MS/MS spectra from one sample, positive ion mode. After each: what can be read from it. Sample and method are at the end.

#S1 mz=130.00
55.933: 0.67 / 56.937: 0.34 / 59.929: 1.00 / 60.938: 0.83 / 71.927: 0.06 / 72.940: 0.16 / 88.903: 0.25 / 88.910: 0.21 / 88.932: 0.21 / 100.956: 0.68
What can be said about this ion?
Reads as inorganic or metal-containing ion. Retention time: 0.6 min.

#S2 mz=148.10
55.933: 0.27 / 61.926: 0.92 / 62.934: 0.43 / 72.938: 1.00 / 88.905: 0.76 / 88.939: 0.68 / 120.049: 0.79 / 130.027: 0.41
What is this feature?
Reads as inorganic or metal-containing ion. This scan alone may not settle the call. Retention time: 0.6 min.

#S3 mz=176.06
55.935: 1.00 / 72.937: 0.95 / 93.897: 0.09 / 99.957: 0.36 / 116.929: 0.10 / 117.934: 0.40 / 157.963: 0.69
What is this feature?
Reads as inorganic or metal-containing ion. Retention time: 0.7 min.

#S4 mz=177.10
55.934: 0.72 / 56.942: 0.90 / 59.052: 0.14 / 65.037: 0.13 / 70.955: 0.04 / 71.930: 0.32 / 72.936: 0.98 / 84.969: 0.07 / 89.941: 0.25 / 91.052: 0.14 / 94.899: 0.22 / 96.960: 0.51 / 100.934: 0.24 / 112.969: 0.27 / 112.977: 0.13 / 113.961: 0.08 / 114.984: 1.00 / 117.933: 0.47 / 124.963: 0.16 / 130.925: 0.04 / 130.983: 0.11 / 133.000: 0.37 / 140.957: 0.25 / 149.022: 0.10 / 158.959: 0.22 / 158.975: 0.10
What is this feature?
Reads as inorganic or metal-containing ion. Retention time: 0.6 min.

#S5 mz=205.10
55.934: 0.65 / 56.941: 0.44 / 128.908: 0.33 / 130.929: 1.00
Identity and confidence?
Reads as inorganic or metal-containing ion. This scan alone may not settle the call. Retention time: 0.6 min.

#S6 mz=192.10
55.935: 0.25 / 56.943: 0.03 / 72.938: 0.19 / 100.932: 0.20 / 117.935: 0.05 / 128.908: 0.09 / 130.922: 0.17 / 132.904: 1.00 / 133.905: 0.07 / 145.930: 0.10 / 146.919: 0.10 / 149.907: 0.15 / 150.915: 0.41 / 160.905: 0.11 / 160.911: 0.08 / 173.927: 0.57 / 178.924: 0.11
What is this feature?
Reads as inorganic or metal-containing ion. Retention time: 0.6 min.

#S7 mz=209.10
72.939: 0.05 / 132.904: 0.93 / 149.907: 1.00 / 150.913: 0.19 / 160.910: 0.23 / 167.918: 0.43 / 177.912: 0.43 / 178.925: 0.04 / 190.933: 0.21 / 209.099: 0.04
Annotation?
Reads as inorganic or metal-containing ion. Retention time: 0.6 min.

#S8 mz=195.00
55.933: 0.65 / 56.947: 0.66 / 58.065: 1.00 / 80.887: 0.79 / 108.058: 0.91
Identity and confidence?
Reads as inorganic or metal-containing ion. This scan alone may not settle the call. Retention time: 0.6 min.

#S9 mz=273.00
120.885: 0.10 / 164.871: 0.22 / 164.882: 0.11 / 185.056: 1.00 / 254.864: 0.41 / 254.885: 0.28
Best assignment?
Reads as inorganic or metal-containing ion. This scan alone may not settle the call. Retention time: 0.6 min.

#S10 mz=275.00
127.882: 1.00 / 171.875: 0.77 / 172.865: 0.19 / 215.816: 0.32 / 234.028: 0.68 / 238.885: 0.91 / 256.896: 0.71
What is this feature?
Reads as inorganic or metal-containing ion. Retention time: 0.6 min.

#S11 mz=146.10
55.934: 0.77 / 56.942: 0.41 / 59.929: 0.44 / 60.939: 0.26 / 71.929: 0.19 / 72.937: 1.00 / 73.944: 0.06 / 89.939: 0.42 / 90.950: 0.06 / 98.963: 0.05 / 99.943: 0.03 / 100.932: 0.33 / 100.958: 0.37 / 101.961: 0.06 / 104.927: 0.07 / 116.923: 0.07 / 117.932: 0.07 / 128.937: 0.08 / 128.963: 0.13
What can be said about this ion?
Reads as inorganic or metal-containing ion. Retention time: 0.6 min.

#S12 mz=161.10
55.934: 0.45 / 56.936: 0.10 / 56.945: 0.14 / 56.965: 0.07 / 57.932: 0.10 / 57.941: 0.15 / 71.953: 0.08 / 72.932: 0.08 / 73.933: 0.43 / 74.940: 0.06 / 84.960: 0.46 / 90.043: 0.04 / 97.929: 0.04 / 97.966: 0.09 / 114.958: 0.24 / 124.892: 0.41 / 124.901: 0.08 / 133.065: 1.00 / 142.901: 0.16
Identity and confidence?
Reads as inorganic or metal-containing ion. This scan alone may not settle the call. Retention time: 0.6 min.

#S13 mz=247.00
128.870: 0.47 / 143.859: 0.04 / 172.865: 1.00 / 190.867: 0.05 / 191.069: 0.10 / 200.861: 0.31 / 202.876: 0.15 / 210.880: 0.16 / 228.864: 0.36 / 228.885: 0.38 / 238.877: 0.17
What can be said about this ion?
Reads as inorganic or metal-containing ion. Retention time: 0.6 min.

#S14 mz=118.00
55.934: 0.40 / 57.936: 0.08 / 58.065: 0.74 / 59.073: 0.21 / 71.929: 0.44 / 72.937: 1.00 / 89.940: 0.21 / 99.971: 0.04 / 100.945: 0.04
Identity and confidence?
Reads as inorganic or metal-containing ion. Retention time: 0.6 min.

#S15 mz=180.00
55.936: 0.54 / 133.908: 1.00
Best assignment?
Reads as inorganic or metal-containing ion. This scan alone may not settle the call. Retention time: 0.6 min.

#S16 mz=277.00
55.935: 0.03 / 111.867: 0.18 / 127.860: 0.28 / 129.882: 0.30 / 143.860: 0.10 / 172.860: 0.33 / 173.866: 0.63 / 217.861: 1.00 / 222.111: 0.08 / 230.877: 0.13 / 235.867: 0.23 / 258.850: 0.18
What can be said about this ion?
Reads as inorganic or metal-containing ion. Retention time: 0.6 min.

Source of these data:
Organism: Mus musculus
Mass spectrometer: ABI Sciex 5600 TripleTOF
Material: serum
Treatment: none (chow diet)
Genotype: Ahr knockout (Ahr-/-)
Sample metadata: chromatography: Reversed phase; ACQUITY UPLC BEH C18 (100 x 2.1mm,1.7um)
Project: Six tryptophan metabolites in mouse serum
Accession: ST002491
